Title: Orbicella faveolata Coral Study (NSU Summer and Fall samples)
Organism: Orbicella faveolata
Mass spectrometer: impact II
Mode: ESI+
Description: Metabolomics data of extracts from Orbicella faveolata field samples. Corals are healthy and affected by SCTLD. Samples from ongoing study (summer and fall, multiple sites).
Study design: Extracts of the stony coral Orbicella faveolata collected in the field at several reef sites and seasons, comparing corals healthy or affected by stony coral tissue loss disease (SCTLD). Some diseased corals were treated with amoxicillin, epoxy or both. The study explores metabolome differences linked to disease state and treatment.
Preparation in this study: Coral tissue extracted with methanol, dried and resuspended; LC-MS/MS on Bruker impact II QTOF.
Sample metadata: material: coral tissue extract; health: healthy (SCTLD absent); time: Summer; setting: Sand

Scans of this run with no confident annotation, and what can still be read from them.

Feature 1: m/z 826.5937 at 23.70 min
104.1068 9 C5H14NO+
184.0728 100 C5H15NO4P+
824.5782 4
826.5926 13 precursor
-> Ion C46H85NO9P+, likely [M+H]+ of C46H84NO9P; structure open. Likely class: Glycerophospholipids.

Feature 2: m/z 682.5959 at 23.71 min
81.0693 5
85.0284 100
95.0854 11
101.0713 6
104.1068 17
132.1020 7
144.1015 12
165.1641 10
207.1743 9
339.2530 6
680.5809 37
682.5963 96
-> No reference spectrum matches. Formula candidates: C41H80NO6+ (score 0.54, explains 94%). Under C41H80NO6+: fragment formulas: 339.2530 C20H35O4+, 207.1743 C14H23O+, 165.1641 C12H21+, 95.0854 C7H11+, 85.0284 C4H5O2+, 81.0693 C6H9+.

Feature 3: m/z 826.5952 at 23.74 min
104.1069 8 C5H14NO+
184.0727 100 C5H15NO4P+
824.5770 4
826.5919 12 precursor
-> Ion C46H85NO9P+, likely [M+H]+ of C46H84NO9P; structure open. This scan alone may not settle the call.

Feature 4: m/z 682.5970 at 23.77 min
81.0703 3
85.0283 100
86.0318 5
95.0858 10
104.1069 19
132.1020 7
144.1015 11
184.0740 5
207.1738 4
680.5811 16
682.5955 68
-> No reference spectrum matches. Formula candidates: C41H80NO6+ (score 0.81, explains 94%). Under C41H80NO6+: main product ions: 207.1738 C14H23O+, 95.0858 C7H11+, 85.0283 C4H5O2+.

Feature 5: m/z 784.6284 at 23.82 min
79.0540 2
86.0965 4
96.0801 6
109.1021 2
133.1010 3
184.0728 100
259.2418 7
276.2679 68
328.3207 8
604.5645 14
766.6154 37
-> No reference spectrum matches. No formula scored well. Losses from the precursor: H2O to 766.6154, C6H12O6 to 604.5645.

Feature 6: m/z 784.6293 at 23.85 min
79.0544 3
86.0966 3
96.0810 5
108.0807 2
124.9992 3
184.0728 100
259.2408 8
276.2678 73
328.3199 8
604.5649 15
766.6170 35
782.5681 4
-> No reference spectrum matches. No formula scored well. Losses from the precursor: H2O to 766.6170, C6H12O6 to 604.5649. Fragments with one fitting formula: 96.0810 C6H10N+.

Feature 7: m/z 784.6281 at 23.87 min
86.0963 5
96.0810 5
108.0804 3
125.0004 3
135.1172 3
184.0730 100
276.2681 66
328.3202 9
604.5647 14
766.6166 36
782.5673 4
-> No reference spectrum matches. No formula scored well. Losses from the precursor: H2O to 766.6166, C6H12O6 to 604.5647. Fragments with one fitting formula: 96.0810 C6H10N+.
